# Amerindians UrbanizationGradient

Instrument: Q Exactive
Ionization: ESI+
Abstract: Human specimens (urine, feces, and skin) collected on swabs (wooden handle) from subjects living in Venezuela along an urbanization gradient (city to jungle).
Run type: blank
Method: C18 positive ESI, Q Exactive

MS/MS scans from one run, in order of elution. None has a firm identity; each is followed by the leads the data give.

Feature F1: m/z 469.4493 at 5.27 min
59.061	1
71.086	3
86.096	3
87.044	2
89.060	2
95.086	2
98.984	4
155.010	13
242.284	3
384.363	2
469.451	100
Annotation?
Fragments with one fitting formula: 95.086 C7H11+, 89.060 C4H9O2+, 87.044 C4H7O2+, 86.096 C5H12N+, 71.086 C5H11+, 59.061 C2H7N2+.

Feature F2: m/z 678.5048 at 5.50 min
57.070	40	C4H9+
59.050	19	C3H7O+
67.055	11	C5H7+
69.070	21	C5H9+
71.086	29	C5H11+
81.070	38	C6H9+
83.086	21	C6H11+
85.101	22	C6H13+
95.086	33	C7H11+
97.101	16	C7H13+
109.101	27	C8H13+
111.117	7	C8H15+
123.117	13	C9H15+
184.073	8	C5H15NO4P+
268.265	6
536.540	30	C35H70NO2+
537.483	100
538.497	10
Which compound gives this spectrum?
Composition C36H73NO8P+; not identified further.

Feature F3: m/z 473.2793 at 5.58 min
57.070	63	C4H9+
249.031	29	C12H10O4P+
305.093	66	C16H18O4P+
337.215	4
361.157	100	C20H26O4P+
362.160	6
417.219	81	C24H34O4P+ (C4H8 lost)
473.277	40	C28H42O4P+ (precursor)
What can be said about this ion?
Ion C28H42O4P+, likely [M+H]+ of C28H41O4P; structure open.
Candidates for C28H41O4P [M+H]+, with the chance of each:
CC(C)(C)c1cc2c(c(C(C)(C)C)c1)OP(=O)(O)Oc1c-2cc(C(C)(C)C)cc1C(C)(C)C, p=0.49
other, p=0.51

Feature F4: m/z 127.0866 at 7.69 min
58.066	9	C3H8N+ (C3H3NO lost)
59.061	46	C2H7N2+ (C4H4O lost)
60.045	17	C2H6NO+ (C4H5N lost)
68.050	8	C4H6N+ (C2H5NO lost)
69.034	14	C4H5O+ (C2H6N2 lost)
69.070	12	C5H9+ (CH2N2O lost)
83.061	13	C4H7N2+ (C2H4O lost)
83.086	5
84.081	11	C5H10N+ (HNCO lost)
85.040	20	C3H5N2O+ (C3H6 lost)
85.076	27	C4H9N2+ (C2H2O lost)
86.060	5	C4H8NO+ (C2H3N lost)
86.097	65
87.055	11	C3H7N2O+ (C3H4 lost)
99.092	5	C5H11N2+ (CO lost)
109.076	15	C6H9N2+ (H2O lost)
110.060	4	C6H8NO+ (NH3 lost)
127.087	100	C6H11N2O+ (precursor)
What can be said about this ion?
Composition C6H11N2O+; not identified further.

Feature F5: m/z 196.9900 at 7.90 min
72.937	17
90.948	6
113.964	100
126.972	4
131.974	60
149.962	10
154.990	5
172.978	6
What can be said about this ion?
Likely inorganic or metal-containing ion.

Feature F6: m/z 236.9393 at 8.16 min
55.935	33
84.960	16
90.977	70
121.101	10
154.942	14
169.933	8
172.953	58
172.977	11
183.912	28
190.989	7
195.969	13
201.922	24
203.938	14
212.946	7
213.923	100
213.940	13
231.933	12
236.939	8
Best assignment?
Likely inorganic or metal-containing ion.
